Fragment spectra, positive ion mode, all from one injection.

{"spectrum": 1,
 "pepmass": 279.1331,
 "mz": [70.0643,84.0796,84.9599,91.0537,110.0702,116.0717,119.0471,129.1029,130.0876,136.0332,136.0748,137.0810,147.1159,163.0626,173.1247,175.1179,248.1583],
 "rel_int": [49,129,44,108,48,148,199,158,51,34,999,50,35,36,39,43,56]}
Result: Likely tyrosyl-proline, NC(Cc1ccc(O)cc1)C(=O)N1CCCC1C(=O)O or a close isomer (C14H18N2O4, [M+H]+). Likely class: Carboxylic acids and derivatives. This scan alone may not settle the call. Estimated probability 0.86. Elutes at 0.7 min.
Candidates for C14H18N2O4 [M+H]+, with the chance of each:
  0.86 tyrosyl-proline, NC(Cc1ccc(O)cc1)C(=O)N1CCCC1C(=O)O
  0.14 none of these
Fragment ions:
  136.0748 C8H10NO+
  91.0537 C7H7+
  84.0796 C5H10N+
  70.0643 C4H8N+

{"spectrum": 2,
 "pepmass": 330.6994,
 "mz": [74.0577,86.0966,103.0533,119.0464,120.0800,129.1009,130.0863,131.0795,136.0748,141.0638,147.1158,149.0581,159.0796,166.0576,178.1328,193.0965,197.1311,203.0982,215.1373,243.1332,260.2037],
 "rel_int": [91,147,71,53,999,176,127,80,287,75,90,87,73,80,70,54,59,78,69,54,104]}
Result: By mass alone: 130.0863 C6H12NO2+, 120.0800 C8H10N+, 103.0533 C8H7+, 86.0966 C5H12N+. Elutes at 2.3 min.

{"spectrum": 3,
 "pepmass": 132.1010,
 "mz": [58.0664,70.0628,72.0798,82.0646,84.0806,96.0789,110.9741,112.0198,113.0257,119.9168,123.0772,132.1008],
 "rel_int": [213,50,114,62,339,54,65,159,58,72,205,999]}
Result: Composition C6H14NO2+; not identified further. Elutes at 0.3 min.

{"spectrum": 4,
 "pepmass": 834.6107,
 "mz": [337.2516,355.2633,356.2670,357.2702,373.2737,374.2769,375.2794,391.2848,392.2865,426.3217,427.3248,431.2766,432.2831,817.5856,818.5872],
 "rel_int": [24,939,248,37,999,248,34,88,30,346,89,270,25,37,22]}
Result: Composition C48H84NO10+; not identified further. Elutes at 5.2 min.

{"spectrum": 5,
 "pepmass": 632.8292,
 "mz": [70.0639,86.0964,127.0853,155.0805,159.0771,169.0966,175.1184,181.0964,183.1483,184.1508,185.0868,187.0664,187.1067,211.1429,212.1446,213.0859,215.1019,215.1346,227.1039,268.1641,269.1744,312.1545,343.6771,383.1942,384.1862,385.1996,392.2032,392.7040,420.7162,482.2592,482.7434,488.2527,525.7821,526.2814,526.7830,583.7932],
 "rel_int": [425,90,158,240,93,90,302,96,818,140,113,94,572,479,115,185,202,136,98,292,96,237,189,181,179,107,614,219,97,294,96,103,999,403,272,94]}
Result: By mass alone: 169.0966 C8H13N2O2+, 86.0964 C5H12N+. Elutes at 3.0 min.

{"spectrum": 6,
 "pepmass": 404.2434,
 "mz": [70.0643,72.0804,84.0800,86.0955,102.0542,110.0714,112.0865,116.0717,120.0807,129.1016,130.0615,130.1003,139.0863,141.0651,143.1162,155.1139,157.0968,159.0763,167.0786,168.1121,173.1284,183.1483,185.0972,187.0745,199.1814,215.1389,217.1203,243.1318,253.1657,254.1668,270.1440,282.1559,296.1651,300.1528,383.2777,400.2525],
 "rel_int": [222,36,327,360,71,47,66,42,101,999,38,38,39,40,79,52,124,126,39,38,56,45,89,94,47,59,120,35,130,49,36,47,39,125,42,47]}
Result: By mass alone: 157.0968 C7H13N2O2+, 129.1016 C6H13N2O+, 120.0807 C8H10N+, 112.0865 C5H10N3+, 102.0542 C4H8NO2+, 86.0955 C5H12N+, 84.0800 C5H10N+, 70.0643 C4H8N+. Elutes at 2.9 min.

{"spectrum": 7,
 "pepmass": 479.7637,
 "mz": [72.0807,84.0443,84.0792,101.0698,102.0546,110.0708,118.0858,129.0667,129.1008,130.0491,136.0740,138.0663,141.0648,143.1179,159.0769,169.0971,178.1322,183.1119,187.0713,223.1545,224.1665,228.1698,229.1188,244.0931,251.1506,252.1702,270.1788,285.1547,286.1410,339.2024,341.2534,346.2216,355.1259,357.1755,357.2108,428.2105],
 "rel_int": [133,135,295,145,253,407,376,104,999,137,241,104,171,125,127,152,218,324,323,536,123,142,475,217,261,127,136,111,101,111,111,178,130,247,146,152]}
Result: By mass alone: 143.1179 C7H15N2O+, 141.0648 C6H9N2O2+, 130.0491 C5H8NO3+, 118.0858 C5H12NO2+, 110.0708 C5H8N3+, 102.0546 C4H8NO2+, 101.0698 C4H9N2O+, 84.0443 C4H6NO+, 72.0807 C4H10N+. Elutes at 2.8 min.

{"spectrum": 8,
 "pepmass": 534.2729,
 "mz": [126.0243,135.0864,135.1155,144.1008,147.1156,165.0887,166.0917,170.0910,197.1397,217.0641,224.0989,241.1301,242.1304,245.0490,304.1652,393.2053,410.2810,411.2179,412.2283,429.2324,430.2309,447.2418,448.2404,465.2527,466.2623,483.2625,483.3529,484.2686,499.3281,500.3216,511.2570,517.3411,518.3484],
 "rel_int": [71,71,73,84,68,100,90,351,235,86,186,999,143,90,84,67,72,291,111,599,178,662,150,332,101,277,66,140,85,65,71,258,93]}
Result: By mass alone: 170.0910 C7H12N3O2+, 147.1156 C11H15+, 135.1155 C10H15+. Elutes at 4.3 min.

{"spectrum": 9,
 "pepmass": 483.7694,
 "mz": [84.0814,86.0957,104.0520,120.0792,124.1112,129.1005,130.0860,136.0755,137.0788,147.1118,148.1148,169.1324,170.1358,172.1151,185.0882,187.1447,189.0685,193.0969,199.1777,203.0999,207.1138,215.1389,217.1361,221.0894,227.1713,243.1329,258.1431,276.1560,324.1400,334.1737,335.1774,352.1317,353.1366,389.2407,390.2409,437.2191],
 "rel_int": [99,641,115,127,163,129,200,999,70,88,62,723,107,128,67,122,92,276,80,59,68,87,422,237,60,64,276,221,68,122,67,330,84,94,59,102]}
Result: By mass alone: 147.1118 C6H15N2O2+, 136.0755 C8H10NO+, 130.0860 C6H12NO2+, 124.1112 C8H14N+, 86.0957 C5H12N+. Elutes at 3.3 min.

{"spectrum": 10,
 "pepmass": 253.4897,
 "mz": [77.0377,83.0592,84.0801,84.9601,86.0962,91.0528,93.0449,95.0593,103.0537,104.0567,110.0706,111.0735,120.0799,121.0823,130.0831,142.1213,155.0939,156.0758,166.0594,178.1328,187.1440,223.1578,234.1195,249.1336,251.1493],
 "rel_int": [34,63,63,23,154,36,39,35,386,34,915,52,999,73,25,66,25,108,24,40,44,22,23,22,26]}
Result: Unknown. Elutes at 2.8 min.

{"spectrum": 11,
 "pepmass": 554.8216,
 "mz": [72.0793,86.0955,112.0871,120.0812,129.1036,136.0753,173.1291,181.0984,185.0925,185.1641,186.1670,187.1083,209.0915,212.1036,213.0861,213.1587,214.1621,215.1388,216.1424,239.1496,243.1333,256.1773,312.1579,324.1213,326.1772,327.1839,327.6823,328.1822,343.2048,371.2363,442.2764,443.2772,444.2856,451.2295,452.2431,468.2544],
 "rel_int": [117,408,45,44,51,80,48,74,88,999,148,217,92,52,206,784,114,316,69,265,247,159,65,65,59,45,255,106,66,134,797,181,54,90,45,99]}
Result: By mass alone: 136.0753 C8H10NO+, 86.0955 C5H12N+. Elutes at 3.2 min.

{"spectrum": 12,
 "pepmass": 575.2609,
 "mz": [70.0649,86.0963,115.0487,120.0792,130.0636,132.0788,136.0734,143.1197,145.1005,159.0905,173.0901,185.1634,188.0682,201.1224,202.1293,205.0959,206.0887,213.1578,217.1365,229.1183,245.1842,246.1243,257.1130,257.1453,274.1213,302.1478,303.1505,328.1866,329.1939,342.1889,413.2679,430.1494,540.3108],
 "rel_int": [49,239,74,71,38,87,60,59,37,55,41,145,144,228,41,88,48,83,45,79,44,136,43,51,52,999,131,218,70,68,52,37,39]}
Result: Likely formula C30H34N6O6 ([M+H]+, ion C30H35N6O6+). Likely class: Polypeptides. Estimated probability 0.89. Elutes at 3.8 min.
Candidates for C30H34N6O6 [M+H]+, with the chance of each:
  0.18 NC(CO)C(=O)NC(Cc1c[nH]c2ccccc12)C(=O)N1CCCC1C(=O)NC(Cc1c[nH]c2ccccc12)C(=O)O (in silico)
  0.05 NC(Cc1c[nH]c2ccccc12)C(=O)NC(CO)C(=O)N1CCCC1C(=O)NC(Cc1c[nH]c2ccccc12)C(=O)O (in silico)
  0.77 none of these
Fragment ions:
  413.2679 C27H33N4+
  342.1889 C17H28NO6+
  302.1478 C16H20N3O3+
  274.1213 C19H16NO+
  257.1453 C7H21N4O6+
  246.1243 C15H18O3+•
  245.1842 C12H25N2O3+
  229.1183 C11H13N6+
  213.1578 C11H21N2O2+
  205.0959 C11H13N2O2+
  202.1293 C7H16N5O2+
  201.1224 C9H17N2O3+
  188.0682 C9H8N4O+•
  185.1634 C10H21N2O+
  159.0905 C10H11N2+
  120.0792 C8H10N+
  115.0487 C4H7N2O2+
  86.0963 C5H12N+
  70.0649 C4H8N+

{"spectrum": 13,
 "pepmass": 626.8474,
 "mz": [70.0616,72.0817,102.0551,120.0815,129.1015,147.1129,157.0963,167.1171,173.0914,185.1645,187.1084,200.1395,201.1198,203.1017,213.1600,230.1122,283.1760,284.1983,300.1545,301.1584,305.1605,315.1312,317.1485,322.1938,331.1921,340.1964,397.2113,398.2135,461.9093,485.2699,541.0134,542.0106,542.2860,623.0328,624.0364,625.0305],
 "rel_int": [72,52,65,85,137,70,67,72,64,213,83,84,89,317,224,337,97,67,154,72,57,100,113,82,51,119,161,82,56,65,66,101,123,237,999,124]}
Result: By mass alone: 173.0914 C7H13N2O3+, 167.1171 C9H15N2O+, 157.0963 C7H13N2O2+, 129.1015 C6H13N2O+, 102.0551 C4H8NO2+. Elutes at 2.9 min.

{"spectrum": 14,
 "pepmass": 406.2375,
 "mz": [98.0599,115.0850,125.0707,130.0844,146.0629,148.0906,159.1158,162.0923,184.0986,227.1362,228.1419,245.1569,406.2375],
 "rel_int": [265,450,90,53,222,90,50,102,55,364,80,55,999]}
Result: By mass alone: 159.1158 C12H15+, 125.0707 C6H9N2O+, 98.0599 C5H8NO+. Elutes at 1.0 min.

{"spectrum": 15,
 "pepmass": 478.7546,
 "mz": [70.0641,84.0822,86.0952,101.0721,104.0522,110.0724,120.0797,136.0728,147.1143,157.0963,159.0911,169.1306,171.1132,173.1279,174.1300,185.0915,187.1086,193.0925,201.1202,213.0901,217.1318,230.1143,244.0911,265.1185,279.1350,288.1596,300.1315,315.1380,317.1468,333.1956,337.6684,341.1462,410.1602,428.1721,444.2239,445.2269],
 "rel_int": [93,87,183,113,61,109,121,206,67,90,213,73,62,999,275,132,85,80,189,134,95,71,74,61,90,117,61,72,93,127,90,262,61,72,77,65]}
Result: By mass alone: 159.0911 C10H11N2+, 157.0963 C7H13N2O2+, 120.0797 C8H10N+, 86.0952 C5H12N+, 70.0641 C4H8N+. Elutes at 2.9 min.

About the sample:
Organism: Acinonyx jubatus
Acquired on: maXis
Study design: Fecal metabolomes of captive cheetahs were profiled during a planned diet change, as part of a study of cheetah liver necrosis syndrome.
This injection: extract: 50% methanol; material: feces; method: C18 UHPLC, maXis Q-TOF, positive mode; treatment: diet transition phase 1
Project: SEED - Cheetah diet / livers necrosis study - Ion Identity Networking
Keywords: cheetah, liver, diet, food, fecal
